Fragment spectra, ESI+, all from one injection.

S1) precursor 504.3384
89.0599:999[C4H9O2+] 133.0862:906[C6H13O3+] 177.1125:307[C8H17O4+] 459.2809:279[C20H43O11+ loss of C2H7N] 87.0443:78[C4H7O2+] 221.1393:60[C10H21O5+] 131.0707:42[C6H11O3+] 178.0862:41[C10H12NO2+] 239.1495:35 283.1760:33 109.0651:31 327.2010:30
Assignment: Tentatively CCOCCOCCOCCOCCOCCOCCOCCOCCOCCOCCO (C22H46O11, [M+NH4]+). (p = 0.63). Observed at 4.1 min.
Structure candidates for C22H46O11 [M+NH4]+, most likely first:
CCOCCOCCOCCOCCOCCOCCOCCOCCOCCOCCO: 63%
OCCOCCOCCOCCOCCCCOCCOCCOCCOCCOCCO: 3%
not listed: 34%

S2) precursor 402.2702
103.0755:999[C5H11O2+] 89.0599:863[C4H9O2+] 133.0862:612[C6H13O3+] 117.0548:578[C5H9O3+] 147.1018:432[C7H15O3+] 367.1389:414 349.1284:380 384.1952:309 321.1333:298 87.0442:273[C4H7O2+] 385.2435:262[C17H37O9+ loss of NH3] 303.1231:252 385.1504:177 177.1125:169[C8H17O4+] 367.1015:159 339.1430:151 331.1180:142 339.1105:129 349.1653:115 261.1128:113 275.1283:111 307.1176:109 289.1074:103 321.0964:102 215.1073:102[C14H15O2+ loss of C3H25NO7] 352.1691:101 325.1292:101 257.1174:96 285.1124:96 304.2625:90 119.0858:85[C9H11+] 275.0923:82 105.0699:80[C8H9+] 173.0957:79[C12H13O+] 229.1226:79 331.1551:78
Assignment: [M+NH4]+ of C17H36O9; a weak lead is COCCOCCOCCOCCOCCOCCOCCOCCO or something close to it. (p = 0.51). Observed at 4.2 min.
Structure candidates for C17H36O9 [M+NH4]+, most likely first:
COCCOCCOCCOCCOCCOCCOCCOCCO: 23%
not listed: 77%

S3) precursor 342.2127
99.0442:999[C5H7O2+] 87.0443:381[C4H7O2+] 89.0599:380[C4H9O2+] 111.0806:331[C7H11O+] 133.0861:254[C6H13O3+] 125.0963:204[C8H13O+] 112.0838:201 307.1148:199 131.0704:187[C6H11O3+] 117.0549:156[C5H9O3+] 325.1284:148 153.0911:147[C9H13O2+ loss of C5H19NO6] 126.0996:135 154.0952:133 261.1124:116 324.1419:115 229.1550:108 325.1821:98 279.1202:98 289.1044:97 172.1058:71 274.2015:69 171.1009:67[C9H15O3+ loss of C5H17NO5] 289.1406:58 306.1325:56 233.1174:54 215.1064:52 256.1911:50 177.1124:50[C8H17O4+ loss of C6H15NO4] 175.0959:49[C8H15O4+ loss of C6H17NO4] 93.0699:48[C7H9+] 107.0856:48[C8H11+] 278.1373:46 243.1019:45 239.1494:45[C10H23O6+ loss of C4H9NO2] 324.1058:45
Assignment: Likely formula C14H28O8 ([M+NH4]+, ion C14H32NO8+). A better scan would help confirm this. (p = 0.91). Observed at 4.2 min.

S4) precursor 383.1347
319.1194:999 365.1210:900 347.1138:844[C18H19O7+ loss of 2 H2O] 273.1131:765[C16H17O4+ loss of C2H6O5] 301.1079:672[C17H17O5+ loss of CH6O4] 231.1016:558[C14H15O3+ loss of C4H8O6] 173.0965:539[C12H13O+] 347.1502:538 337.1301:519 301.1442:515 227.1070:485[C15H15O2+ loss of C3H8O7] 365.1708:475 109.0651:456[C7H9O+] 329.1393:456 245.1171:453[C15H17O3+ loss of C3H6O6] 189.0907:452[C12H13O2+ loss of C6H10O7] 319.1554:430 215.1072:430[C14H15O2+ loss of C4H8O7] 259.0968:429[C15H15O4+ loss of C3H8O5] 229.1226:427[C15H17O2+ loss of C3H6O7] 283.1333:420 255.1020:414[C16H15O3+ loss of C2H8O6] 291.1245:407 241.1224:404[C16H17O2+ loss of C2H6O7] 203.1072:394[C13H15O2+ loss of C5H8O7] 257.1177:393[C16H17O3+ loss of C2H6O6] 259.1341:390[C16H19O3+ loss of C2H4O6] 383.1364:390[C18H23O9+ (precursor)] 305.1040:371 255.1381:365 277.1081:362[C15H17O5+ loss of C3H6O4] 187.1118:360[C13H15O+ loss of C5H8O8] 185.0964:353[C13H13O+ loss of C5H10O8] 135.0806:352[C9H11O+] 171.1170:349[C13H15+] 199.1118:341[C14H15O+ loss of C4H8O8]
Assignment: Likely formula C18H22O9 ([M+H]+, ion C18H23O9+). (p = 0.94). Observed at 4.1 min.

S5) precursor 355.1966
117.0548:999[C5H9O3+] 89.0599:319[C4H9O2+] 133.0861:158[C6H13O3+] 161.0811:60[C7H13O4+ loss of C8H18O5] 337.1320:48 291.1237:46 273.1130:43 319.1190:41 87.0443:40 172.0397:33 245.1173:30 203.1073:30
Assignment: [M+H]+ of C15H30O9; a weak lead is COC(=O)COCCOCCOCCOCCOCCOCCO or something close to it. Likely class: Carboxylic acids and derivatives. (p = 0.51). Observed at 4.1 min.
Structure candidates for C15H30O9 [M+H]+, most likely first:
COC(=O)COCCOCCOCCOCCOCCOCCO: 27%
not listed: 73%

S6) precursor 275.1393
275.1390:999[C15H19N2O3+ (precursor)] 230.1180:300[C14H16NO2+ loss of CH3NO] 122.0602:200[C7H8NO+ loss of C8H11NO2] 227.0594:174 204.1387:156[C13H18NO+ loss of C2HNO2] 257.1283:142[C15H17N2O2+ loss of H2O] 231.1134:138[C13H15N2O2+ loss of C2H4O] 188.1072:120[C12H14NO+ loss of C3H5NO2] 187.1118:101[C13H15O+ loss of C2H4N2O2] 190.0745:95[C10H10N2O2+•] 245.0700:90 159.1170:86[C12H15+ loss of C3H4N2O3] 161.0961:83[C11H13O+ loss of C4H6N2O2] 257.0921:82 207.1014:77[C12H15O3+ loss of C3H4N2] 232.1335:74[C14H18NO2+ loss of HNCO] 136.0758:73[C8H10NO+ loss of C7H9NO2] 199.0806:69 133.1014:67[C10H13+ loss of C5H6N2O3] 190.1225:61[C12H16NO+ loss of C3H3NO2] 229.1238:58 202.1231:54[C13H16NO+ loss of C2H3NO2] 119.0858:52[C9H11+ loss of C6H8N2O3] 109.0650:52[C7H9O+ loss of C8H10N2O2] 205.0983:46[C11H13N2O2+ loss of C4H6O] 123.0807:45 94.0652:44[C6H8N+ loss of C9H11NO3] 157.1014:44[C12H13+ loss of C3H6N2O3] 173.0964:40[C12H13O+ loss of C3H6N2O2] 215.1058:39 145.1012:38[C11H13+ loss of C4H6N2O3] 229.0976:38[C13H13N2O2+ loss of C2H6O] 243.1133:38[C14H15N2O2+ loss of CH4O] 107.0858:37[C8H11+ loss of C7H8N2O3] 159.0804:35[C11H11O+ loss of C4H8N2O2] 171.1167:35[C13H15+ loss of C2H4N2O3]
Assignment: Ion formula probably C15H19N2O3+. (p = 0.75). Observed at 4.3 min.

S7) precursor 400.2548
117.0548:999[C5H9O3+] 89.0599:305[C4H9O2+] 355.1971:297[C15H31O9+ loss of C2H7N] 133.0861:284[C6H13O3+] 365.1238:220 400.2549:173[C17H38NO9+ (precursor)] 383.1318:141 319.1181:139 161.0815:128[C7H13O4+] 347.1128:121 337.1295:107 347.1501:96 365.1617:93 177.1125:88[C8H17O4+] 301.1079:82 131.0705:76[C6H11O3+] 273.1130:68 301.1441:67 87.0443:59[C4H7O2+] 291.1236:55 319.1551:53 259.0965:50 103.0392:49[C4H7O3+] 229.1223:47 329.1390:46 111.0443:46[C6H7O2+] 382.1461:46 231.1015:45 329.1022:42 275.1284:40 113.0599:39 364.1429:38 305.1024:38 215.1067:38 227.1071:38 141.0554:38
Assignment: Ion formula probably C17H38NO9+. (p = 0.56). Observed at 4.1 min.

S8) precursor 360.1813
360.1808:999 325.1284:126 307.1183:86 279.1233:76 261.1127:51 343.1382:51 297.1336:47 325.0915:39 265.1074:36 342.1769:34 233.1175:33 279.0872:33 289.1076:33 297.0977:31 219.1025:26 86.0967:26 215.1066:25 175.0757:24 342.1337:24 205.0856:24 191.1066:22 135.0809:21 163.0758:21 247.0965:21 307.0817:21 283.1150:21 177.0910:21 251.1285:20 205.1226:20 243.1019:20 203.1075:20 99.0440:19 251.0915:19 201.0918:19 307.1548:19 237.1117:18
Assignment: By mass alone: 135.0809 C9H11O+, 99.0440 C5H7O2+, 86.0967 C5H12N+. Often a marker: 86.0967 (leucine or isoleucine immonium); isomers are possible. No formula scored well. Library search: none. Observed at 4.0 min.

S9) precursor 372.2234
117.0548:999[C5H9O3+] 89.0599:317[C4H9O2+] 133.0861:226[C6H13O3+] 372.2188:149 355.1977:112[C15H31O9+ loss of NH3] 161.0812:108[C7H13O4+] 337.1293:66 177.1126:56[C8H17O4+ loss of C7H17NO5] 87.0443:51[C4H7O2+] 291.1236:47 319.1187:39 355.1406:36 309.1346:30
Assignment: [M+NH4]+ of C15H30O9; a weak lead is COC(=O)COCCOCCOCCOCCOCCOCCO or something close to it. (p = 0.52). Observed at 4.1 min.
Structure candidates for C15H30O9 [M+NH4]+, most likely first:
COC(=O)COCCOCCOCCOCCOCCOCCO: 17%
O=C(O)CCOCCOCCOCCOCCOCCOCCO: 4%
not listed: 79%

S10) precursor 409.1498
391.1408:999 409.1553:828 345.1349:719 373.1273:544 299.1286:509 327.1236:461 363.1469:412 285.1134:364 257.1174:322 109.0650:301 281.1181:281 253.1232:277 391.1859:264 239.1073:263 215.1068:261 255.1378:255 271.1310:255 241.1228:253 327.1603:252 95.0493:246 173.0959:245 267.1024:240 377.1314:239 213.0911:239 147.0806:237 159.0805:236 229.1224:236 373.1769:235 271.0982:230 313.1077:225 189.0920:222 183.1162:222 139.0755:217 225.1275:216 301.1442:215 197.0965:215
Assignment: Losses from the precursor: CH2O2 + H2O to 345.1349. By mass alone: 173.0959 C12H13O+, 109.0650 C7H9O+, 95.0493 C6H7O+. No formula scored well. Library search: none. Observed at 4.2 min.

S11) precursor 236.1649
236.1649:999[C14H22NO2+ (precursor)] 204.1023:299 218.1543:231[C14H20NO+ loss of H2O] 176.1070:46[C11H14NO+ loss of C3H8O] 114.0916:35[C6H12NO+ loss of C8H10O] 218.1208:35 119.0857:35[C9H11+ loss of C5H11NO2] 218.0823:24 105.0700:23[C8H9+ loss of C6H13NO2] 190.1227:22[C12H16NO+ loss of C2H6O] 96.0809:16[C6H10N+ loss of C8H12O2] 152.1071:15[C9H14NO+ loss of C5H8O] 147.0681:14 176.0708:12 190.1588:12[C13H20N+ loss of CH2O2] 190.0851:12 208.1694:10 194.1544:10 164.1071:9
Assignment: The ion is C14H22NO2+. (p = 1.00). Observed at 4.0 min.

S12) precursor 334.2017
334.2024:999[C19H28NO4+ (precursor)] 316.1918:113[C19H26NO3+ loss of H2O] 182.1178:44[C10H16NO2+ loss of C9H12O2] 299.1135:24 316.1216:22 253.1073:20 316.1572:20 190.1219:17 151.0758:15[C9H11O2+ loss of C10H17NO2] 293.1500:15 211.0958:14 281.1044:14 281.1351:14 288.1264:14 190.1586:13[C13H20N+ loss of C6H8O4] 165.0912:12[C10H13O2+ loss of C9H15NO2] 288.1931:12 95.0491:12[C6H7O+] 271.1189:11 109.0651:10[C7H9O+] 207.1023:10[C12H15O3+ loss of C7H13NO] 97.0650:10[C6H9O+] 107.0856:10[C8H11+] 193.0867:10[C11H13O3+ loss of C8H15NO] 124.1122:10[C8H14N+] 119.0858:9[C9H11+] 93.0701:9[C7H9+] 123.0804:9 111.0444:9[C6H7O2+] 135.0806:9[C9H11O+ loss of C10H17NO3] 263.0926:9 105.0700:9[C8H9+] 254.1553:8[C17H20NO+ loss of C2H8O3] 176.1433:8[C12H18N+ loss of C7H10O4] 169.0865:8[C9H13O3+ loss of C10H15NO] 99.0442:8[C5H7O2+]
Assignment: Likely formula C19H27NO4 ([M+H]+, ion C19H28NO4+). (p = 0.76). Observed at 4.1 min.

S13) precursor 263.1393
263.1380:999[C14H19N2O3+ (precursor)] 245.1147:267 152.0709:138[C8H10NO2+ loss of C6H9NO] 137.0963:65[C9H13O+ loss of C5H6N2O2] 195.1384:57[C12H19O2+ loss of C2N2O] 135.0807:49[C9H11O+ loss of C5H8N2O2] 172.0877:44[C12H12O+•] 246.1129:42[C14H16NO3+ loss of NH3] 135.1170:42[C10H15+ loss of C4H4N2O3] 119.0857:40[C9H11+ loss of C5H8N2O3] 217.1192:40 222.1123:38[C12H16NO3+ loss of C2H3N] 110.0602:37[C6H8NO+ loss of C8H11NO2] 218.1176:36[C13H16NO2+ loss of CH3NO] 171.0798:34[C12H11O+ loss of C2H8N2O2] 159.1170:33[C12H15+ loss of C2H4N2O3] 203.1053:32 95.0857:32[C7H11+ loss of C7H8N2O3] 185.0956:30[C13H13O+ loss of CH6N2O2] 124.0761:30[C7H10NO+ loss of C7H9NO2] 107.0856:29[C8H11+ loss of C6H8N2O3] 109.0651:29[C7H9O+ loss of C7H10N2O2] 87.0444:28[C4H7O2+ loss of C10H12N2O] 97.0650:27[C6H9O+ loss of C8H10N2O2] 219.1504:26[C13H19N2O+ loss of CO2] 195.1012:26[C11H15O3+ loss of C3H4N2] 81.0701:25[C6H9+ loss of C8H10N2O3] 157.1013:25[C12H13+ loss of C2H6N2O3] 171.1170:24[C13H15+ loss of CH4N2O3] 96.0809:24[C6H10N+ loss of C8H9NO3] 175.1112:24[C12H15O+ loss of C2H4N2O2] 131.0858:23[C10H11+ loss of C4H8N2O3] 199.1118:22 217.0838:22 145.1013:21[C11H13+ loss of C3H6N2O3] 91.0542:20[C7H7+ loss of C7H12N2O3]
Assignment: The ion is C14H19N2O3+. A better scan would help confirm this. (p = 0.94). Observed at 4.1 min.

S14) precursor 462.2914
87.0443:999[C4H7O2+] 89.0599:244[C4H9O2+] 131.0705:161[C6H11O3+] 113.0599:143[C6H9O2+] 133.0861:135[C6H13O3+] 175.0968:56[C8H15O4+] 219.1230:52[C10H19O5+] 95.0493:48[C6H7O+] 395.2274:46[C18H35O9+ loss of CH9NO2] 177.1128:44[C8H17O4+] 157.0866:30
Assignment: Likely formula C19H40O11 ([M+NH4]+, ion C19H44NO11+). Likely class: Organooxygen compounds. (p = 0.75). Observed at 4.0 min.
Structure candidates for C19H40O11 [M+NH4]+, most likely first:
COC(O)COCCOCCOCCOCCOCCOCCOCCOCCO: 18%
OCCOCCOCCOCCOCCOCCOCCOCCOCCOCO: 5%
not listed: 77%

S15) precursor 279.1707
86.0966:999[C5H12N+ loss of C10H11NO3] 279.1705:243[C15H23N2O3+ (precursor)] 261.1595:81[C15H21N2O2+ loss of H2O] 166.0866:77[C9H12NO2+ loss of C6H11NO] 261.1205:71 137.0964:66[C9H13O+ loss of C6H10N2O2] 149.0235:65[C8H5O3+ loss of C7H18N2] 120.0809:60[C8H10N+ loss of C7H13NO3] 261.0868:56 247.1137:48 147.1171:42[C11H15+ loss of C4H8N2O3] 173.0964:41[C12H13O+ loss of C3H10N2O2] 109.1015:40[C8H13+ loss of C7H10N2O3] 234.1124:39 175.1119:39 145.1013:37 215.1052:36 119.0858:35 229.1341:34 247.1444:33 187.1114:32 233.1189:31 262.1080:30
Assignment: [M+H]+ of C15H22N2O3; a weak lead is H-Leu-Phe-OH, CC(C)CC(N)C(=O)NC(Cc1ccccc1)C(=O)O or something close to it. (p = 0.57). Observed at 4.1 min.
Structure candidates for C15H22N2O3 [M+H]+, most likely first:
H-Leu-Phe-OH, CC(C)CC(N)C(=O)NC(Cc1ccccc1)C(=O)O: 26%
H-Ile-Phe, CCC(C)C(N)C(=O)NC(Cc1ccccc1)C(=O)O: 7%
not listed: 67%

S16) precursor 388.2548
87.0443:999[C4H7O2+] 131.0705:290[C6H11O3+] 219.1230:150 89.0598:93[C4H9O2+] 113.0598:81[C6H9O2+] 307.1761:80[C14H27O7+ loss of C2H11NO2] 175.0968:64[C8H15O4+] 133.0861:42[C6H13O3+] 117.0911:34 95.0493:31
Assignment: Tentatively Octaethylene glycol, OCCOCCOCCOCCOCCOCCOCCOCCO (C16H34O9, [M+NH4]+). Likely class: Organooxygen compounds. (p = 0.66). Observed at 4.3 min.
Structure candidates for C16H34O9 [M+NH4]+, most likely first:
Octaethylene glycol, OCCOCCOCCOCCOCCOCCOCCOCCO: 66%
not listed: 34%

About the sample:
Source given for the study: environmental samples
Mass spectrometer: Q Exactive
Sample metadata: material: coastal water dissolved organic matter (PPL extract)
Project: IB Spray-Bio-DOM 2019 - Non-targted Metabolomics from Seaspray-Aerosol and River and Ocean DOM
